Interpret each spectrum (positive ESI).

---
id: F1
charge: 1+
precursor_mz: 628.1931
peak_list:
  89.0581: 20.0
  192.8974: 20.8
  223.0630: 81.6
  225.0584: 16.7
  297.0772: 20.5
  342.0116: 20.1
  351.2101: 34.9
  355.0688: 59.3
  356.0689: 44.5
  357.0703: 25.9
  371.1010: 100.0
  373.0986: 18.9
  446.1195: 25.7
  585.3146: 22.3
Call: Reads as siloxane background ion. A better scan would help confirm this. (p = 0.93). Eluted at 922 s.

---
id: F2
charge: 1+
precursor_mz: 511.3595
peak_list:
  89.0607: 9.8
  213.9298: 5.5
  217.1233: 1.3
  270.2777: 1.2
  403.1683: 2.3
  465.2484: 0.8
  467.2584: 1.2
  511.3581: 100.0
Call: Ion formula probably C27H52NaO7+. Another ion of the same compound would help confirm this. Eluted at 870 s.

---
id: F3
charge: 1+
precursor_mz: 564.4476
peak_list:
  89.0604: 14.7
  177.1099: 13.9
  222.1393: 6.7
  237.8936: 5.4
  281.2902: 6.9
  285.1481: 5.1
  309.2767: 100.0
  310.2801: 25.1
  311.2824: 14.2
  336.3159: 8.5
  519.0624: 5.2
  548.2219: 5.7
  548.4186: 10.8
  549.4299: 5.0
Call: Ion formula probably C30H62NO8+. (p = 0.83). Eluted at 834 s.
Annotated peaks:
- 309.2767 = C20H37O2+

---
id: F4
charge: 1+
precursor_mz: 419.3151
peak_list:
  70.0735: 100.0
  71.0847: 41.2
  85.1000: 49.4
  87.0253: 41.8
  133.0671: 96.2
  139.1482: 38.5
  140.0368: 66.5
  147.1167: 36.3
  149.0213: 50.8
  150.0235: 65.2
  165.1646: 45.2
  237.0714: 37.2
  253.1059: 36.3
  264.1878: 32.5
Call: Fragments with one fitting formula: 165.1646 C12H21+, 147.1167 C11H15+, 139.1482 C10H19+, 85.1000 C6H13+, 71.0847 C5H11+. Eluted at 929 s.

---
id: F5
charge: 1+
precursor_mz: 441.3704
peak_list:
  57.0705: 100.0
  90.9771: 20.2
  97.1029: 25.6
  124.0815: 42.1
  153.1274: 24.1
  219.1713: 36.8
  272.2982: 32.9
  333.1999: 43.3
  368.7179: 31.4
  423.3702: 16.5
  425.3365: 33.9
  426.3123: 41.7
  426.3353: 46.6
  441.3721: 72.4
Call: Fragments with one fitting formula: 153.1274 C10H17O+, 57.0705 C4H9+. Eluted at 892 s.

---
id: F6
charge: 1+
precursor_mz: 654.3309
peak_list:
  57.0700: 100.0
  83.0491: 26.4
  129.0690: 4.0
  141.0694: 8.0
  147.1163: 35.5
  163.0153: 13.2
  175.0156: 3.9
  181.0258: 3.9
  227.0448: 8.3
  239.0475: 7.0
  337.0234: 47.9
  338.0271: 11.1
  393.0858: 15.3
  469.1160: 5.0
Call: Ion C33H54NO8P2+, likely [M+NH4]+ of C33H50O8P2; structure open. (p = 0.74). Eluted at 811 s.
Annotated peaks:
- 469.1160 = C21H27O8P2+
- 393.0858 = C15H23O8P2+
- 337.0234 = C11H15O8P2+
- 163.0153 = C5H8O4P+
- 147.1163 = C11H15+
- 141.0694 = C11H9+
- 129.0690 = C10H9+
- 83.0491 = C5H7O+
- 57.0700 = C4H9+
Chance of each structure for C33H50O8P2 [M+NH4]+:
- CC(C)(C)c1ccc(OP2(=O)OCC3(CO2)COP(=O)(Oc2ccc(C(C)(C)C)cc2C(C)(C)C)OC3)c(C(C)(C)C)c1, p=41%
- none of these, p=59%

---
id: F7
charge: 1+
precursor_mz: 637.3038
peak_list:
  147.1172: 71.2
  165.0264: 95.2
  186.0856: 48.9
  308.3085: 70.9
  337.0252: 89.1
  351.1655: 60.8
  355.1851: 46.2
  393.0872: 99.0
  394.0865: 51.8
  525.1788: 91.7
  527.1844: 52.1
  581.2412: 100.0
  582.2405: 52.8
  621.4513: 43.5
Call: Ion formula probably C23H46N6NaO13+. A better scan would help confirm this. (p = 0.90). Eluted at 868 s.
Annotated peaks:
- 581.2412 = C19H38N6NaO13+
- 525.1788 = C15H30N6NaO13+
- 165.0264 = C5H6N2NaO3+
- 147.1172 = C11H15+

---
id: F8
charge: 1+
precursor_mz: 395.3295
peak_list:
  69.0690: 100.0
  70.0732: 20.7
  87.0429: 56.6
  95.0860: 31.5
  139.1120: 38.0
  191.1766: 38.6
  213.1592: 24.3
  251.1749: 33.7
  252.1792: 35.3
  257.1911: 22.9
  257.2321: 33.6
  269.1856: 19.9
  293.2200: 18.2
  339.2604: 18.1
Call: Ion formula probably C28H43O+. Some main peaks are unassigned, so the spectrum may be mixed. Eluted at 880 s.

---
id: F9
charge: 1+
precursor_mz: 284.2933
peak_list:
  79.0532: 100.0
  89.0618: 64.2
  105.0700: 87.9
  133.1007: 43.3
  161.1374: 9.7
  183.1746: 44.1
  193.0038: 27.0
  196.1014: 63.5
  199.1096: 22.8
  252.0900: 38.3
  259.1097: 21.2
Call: Unknown. Eluted at 928 s.

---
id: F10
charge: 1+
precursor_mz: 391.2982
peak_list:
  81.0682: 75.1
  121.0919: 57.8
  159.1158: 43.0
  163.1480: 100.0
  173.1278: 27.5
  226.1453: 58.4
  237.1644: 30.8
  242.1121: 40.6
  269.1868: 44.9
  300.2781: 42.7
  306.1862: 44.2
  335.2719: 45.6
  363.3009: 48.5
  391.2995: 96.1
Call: Fragments with one fitting formula: 163.1480 C12H19+, 159.1158 C12H15+. Eluted at 927 s.

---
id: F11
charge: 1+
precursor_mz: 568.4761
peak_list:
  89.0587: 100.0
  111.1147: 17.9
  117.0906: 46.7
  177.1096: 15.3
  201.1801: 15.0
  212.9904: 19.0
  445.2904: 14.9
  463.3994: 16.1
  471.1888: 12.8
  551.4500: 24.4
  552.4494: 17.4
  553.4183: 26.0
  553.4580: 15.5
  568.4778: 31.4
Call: Tentatively CCCCCCCCCCCCOCCOCCOCCOCCOCCOCCOCCOCCCC or a related isomer (C30H62O8, [M+NH4]+). A better scan would help confirm this. (p = 0.55). Eluted at 874 s.
Annotated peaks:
- 568.4778 = precursor
- 552.4494 = C29H62NO8+
- 551.4500 = C30H63O8+
- 463.3994 = C26H55O6+
- 117.0906 = C6H13O2+
Chance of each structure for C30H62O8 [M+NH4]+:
- CCCCCCCCCCCCOCCOCCOCCOCCOCCOCCOCCOCCCC, p=55%
- none of these, p=45%

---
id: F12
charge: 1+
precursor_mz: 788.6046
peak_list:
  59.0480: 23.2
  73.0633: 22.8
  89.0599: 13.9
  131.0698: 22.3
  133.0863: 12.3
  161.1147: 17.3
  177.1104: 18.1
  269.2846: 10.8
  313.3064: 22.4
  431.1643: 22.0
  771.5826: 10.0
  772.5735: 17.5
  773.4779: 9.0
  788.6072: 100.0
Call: Ion formula probably C40H86NO13+. A better scan would help confirm this. Eluted at 836 s.

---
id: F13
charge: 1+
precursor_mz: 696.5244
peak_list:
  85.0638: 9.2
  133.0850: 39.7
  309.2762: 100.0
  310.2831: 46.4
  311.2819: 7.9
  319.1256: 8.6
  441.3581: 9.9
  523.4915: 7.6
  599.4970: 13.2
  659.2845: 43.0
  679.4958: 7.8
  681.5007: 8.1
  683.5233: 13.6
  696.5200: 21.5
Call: Ion formula probably C36H74NO11+. A better scan would help confirm this. Eluted at 822 s.

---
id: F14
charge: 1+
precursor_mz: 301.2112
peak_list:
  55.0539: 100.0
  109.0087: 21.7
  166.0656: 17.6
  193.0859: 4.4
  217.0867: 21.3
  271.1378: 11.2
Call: Ion formula probably C15H29N2O4+. (p = 0.65). Eluted at 831 s.
Annotated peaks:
- 55.0539 = C4H7+

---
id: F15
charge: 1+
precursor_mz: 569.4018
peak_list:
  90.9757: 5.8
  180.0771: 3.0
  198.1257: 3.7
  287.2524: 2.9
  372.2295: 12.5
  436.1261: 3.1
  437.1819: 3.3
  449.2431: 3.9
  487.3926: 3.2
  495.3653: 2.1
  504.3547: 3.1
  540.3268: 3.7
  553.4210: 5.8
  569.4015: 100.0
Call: Ion formula probably C30H58NaO8+. Another ion of the same compound would help confirm this. Eluted at 832 s.

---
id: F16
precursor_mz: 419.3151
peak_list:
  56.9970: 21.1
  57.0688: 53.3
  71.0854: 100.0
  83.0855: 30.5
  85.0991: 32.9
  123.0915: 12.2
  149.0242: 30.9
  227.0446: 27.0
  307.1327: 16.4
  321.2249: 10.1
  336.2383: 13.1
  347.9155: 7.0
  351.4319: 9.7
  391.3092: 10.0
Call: Ion formula probably C26H43O4+. A better scan would help confirm this. Eluted at 909 s.

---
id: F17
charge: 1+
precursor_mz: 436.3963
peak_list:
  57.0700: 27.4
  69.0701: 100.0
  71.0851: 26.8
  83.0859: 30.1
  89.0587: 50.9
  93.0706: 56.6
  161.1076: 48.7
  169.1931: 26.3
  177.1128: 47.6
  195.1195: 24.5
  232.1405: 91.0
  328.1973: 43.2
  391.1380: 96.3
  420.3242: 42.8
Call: Ion formula probably C24H54NO5+. A better scan would help confirm this. Some main peaks are unassigned, so the spectrum may be mixed. Eluted at 880 s.

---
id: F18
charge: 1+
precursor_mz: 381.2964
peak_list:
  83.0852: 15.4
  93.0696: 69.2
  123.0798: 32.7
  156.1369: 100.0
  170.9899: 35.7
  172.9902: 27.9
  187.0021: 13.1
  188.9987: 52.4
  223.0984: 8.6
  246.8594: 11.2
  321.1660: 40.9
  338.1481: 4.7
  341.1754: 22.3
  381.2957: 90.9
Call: The ion is C21H42NaO4+. Another ion of the same compound would help confirm this. Some main peaks are unassigned, so the spectrum may be mixed. Eluted at 843 s.

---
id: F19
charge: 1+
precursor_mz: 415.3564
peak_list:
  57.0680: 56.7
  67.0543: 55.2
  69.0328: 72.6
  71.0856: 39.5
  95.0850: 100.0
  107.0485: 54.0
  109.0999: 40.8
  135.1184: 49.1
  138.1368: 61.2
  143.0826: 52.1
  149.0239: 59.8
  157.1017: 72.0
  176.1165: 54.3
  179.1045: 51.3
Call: Ion formula probably C28H47O2+. Some main peaks are unassigned, so the spectrum may be mixed. Eluted at 926 s.

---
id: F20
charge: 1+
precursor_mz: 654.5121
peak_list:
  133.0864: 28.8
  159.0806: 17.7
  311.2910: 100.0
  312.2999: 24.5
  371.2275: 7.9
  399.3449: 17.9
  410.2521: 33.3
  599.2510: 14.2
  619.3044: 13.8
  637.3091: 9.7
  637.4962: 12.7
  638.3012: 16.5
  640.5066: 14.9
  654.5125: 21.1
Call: Ion formula probably C34H72NO10+. Some main peaks are unassigned, so the spectrum may be mixed. Eluted at 900 s.

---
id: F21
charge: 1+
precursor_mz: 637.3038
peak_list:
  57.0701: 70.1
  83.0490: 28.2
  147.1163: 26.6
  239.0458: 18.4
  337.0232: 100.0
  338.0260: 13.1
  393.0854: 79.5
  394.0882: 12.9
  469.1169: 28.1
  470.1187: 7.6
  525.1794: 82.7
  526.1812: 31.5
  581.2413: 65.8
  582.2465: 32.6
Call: Ion formula probably C33H51O8P2+. (p = 0.80). Eluted at 808 s.
Annotated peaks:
- 581.2413 = C29H43O8P2+
- 525.1794 = C25H35O8P2+
- 469.1169 = C21H27O8P2+
- 393.0854 = C15H23O8P2+
- 337.0232 = C11H15O8P2+
- 239.0458 = C11H12O4P+
- 147.1163 = C11H15+
- 83.0490 = C5H7O+
- 57.0701 = C4H9+

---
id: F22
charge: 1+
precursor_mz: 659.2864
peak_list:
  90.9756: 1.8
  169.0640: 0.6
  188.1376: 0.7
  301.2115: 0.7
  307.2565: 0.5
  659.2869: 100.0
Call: Ion formula probably C33H50NaO8P2+. Another ion of the same compound would help confirm this. Eluted at 821 s.

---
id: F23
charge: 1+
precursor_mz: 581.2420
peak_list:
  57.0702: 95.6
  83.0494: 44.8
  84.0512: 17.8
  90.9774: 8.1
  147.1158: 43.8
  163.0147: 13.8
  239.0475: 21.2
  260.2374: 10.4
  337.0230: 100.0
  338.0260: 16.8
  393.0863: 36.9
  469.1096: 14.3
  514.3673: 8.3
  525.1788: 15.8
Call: Neutral losses: C4H8 to 525.1788. Fragments with one fitting formula: 147.1158 C11H15+, 83.0494 C5H7O+, 57.0702 C4H9+. Eluted at 819 s.

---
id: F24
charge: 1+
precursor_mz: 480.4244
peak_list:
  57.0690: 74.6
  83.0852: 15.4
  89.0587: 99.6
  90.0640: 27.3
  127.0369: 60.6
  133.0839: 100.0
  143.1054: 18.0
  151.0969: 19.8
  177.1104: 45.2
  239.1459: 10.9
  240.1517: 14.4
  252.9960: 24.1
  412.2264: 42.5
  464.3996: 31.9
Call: The ion is C26H58NO6+. A better scan would help confirm this. Some main peaks are unassigned, so the spectrum may be mixed. Eluted at 874 s.

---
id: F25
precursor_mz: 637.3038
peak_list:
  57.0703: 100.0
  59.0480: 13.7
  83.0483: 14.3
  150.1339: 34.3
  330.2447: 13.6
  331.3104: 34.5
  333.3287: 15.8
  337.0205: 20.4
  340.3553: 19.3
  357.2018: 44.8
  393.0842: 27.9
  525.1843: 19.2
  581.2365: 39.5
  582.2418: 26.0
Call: Ion formula probably C23H46N6NaO13+. (p = 0.66). Eluted at 916 s.
Annotated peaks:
- 581.2365 = C19H38N6NaO13+
- 83.0483 = C5H7O+
- 57.0703 = C4H9+
Chance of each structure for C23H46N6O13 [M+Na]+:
- Neomycin, NCC1OC(OC2C(CO)OC(OC3C(O)C(N)CC(N)C3OC3OC(CN)C(O)C(O)C3N)C2O)C(N)C(O)C1O, p=18%
- none of these, p=82%

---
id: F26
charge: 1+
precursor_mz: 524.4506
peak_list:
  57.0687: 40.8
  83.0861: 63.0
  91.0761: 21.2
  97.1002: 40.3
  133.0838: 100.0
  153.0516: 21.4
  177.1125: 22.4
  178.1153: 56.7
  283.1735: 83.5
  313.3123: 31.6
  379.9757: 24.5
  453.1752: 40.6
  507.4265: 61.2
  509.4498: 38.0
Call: Ion formula probably C28H62NO7+. Some main peaks are unassigned, so the spectrum may be mixed. Eluted at 867 s.

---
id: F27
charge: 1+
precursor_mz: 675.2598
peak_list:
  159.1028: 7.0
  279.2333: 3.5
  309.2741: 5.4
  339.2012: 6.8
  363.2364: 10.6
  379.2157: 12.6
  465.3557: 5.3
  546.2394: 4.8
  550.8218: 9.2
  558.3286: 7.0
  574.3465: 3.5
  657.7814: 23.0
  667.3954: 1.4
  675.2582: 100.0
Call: Ion formula probably C33H50KO8P2+. Another ion of the same compound would help confirm this. Eluted at 815 s.

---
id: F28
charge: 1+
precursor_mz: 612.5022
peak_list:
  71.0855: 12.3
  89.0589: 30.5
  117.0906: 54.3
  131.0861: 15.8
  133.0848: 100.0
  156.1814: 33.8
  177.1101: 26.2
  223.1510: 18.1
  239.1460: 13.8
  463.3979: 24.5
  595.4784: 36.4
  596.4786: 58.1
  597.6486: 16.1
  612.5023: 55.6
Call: Tentatively CCCCCCCCCCCCCCCCOCCOCCOCCOCCOCCOCCOCCOCCO or a related isomer (C32H66O9, [M+NH4]+). (p = 0.65). Eluted at 867 s.
Annotated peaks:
- 612.5023 = precursor
- 595.4784 = C32H67O9+
- 463.3979 = C26H55O6+
- 131.0861 = C10H11+
- 117.0906 = C6H13O2+
- 71.0855 = C5H11+
Chance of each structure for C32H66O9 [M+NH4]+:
- CCCCCCCCCCCCCCCCOCCOCCOCCOCCOCCOCCOCCOCCO, p=65%
- none of these, p=35%

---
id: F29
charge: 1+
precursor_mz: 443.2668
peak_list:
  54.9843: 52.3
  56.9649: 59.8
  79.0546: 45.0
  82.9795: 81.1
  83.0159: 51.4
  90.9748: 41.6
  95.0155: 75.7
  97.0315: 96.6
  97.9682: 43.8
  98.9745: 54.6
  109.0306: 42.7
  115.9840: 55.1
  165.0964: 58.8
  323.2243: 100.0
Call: Fragments with one fitting formula: 79.0546 C6H7+. Eluted at 855 s.

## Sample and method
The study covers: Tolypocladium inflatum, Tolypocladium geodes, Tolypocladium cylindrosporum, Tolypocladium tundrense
Mass spectrometer: 6545 Q-TOF LC/MS
Preparation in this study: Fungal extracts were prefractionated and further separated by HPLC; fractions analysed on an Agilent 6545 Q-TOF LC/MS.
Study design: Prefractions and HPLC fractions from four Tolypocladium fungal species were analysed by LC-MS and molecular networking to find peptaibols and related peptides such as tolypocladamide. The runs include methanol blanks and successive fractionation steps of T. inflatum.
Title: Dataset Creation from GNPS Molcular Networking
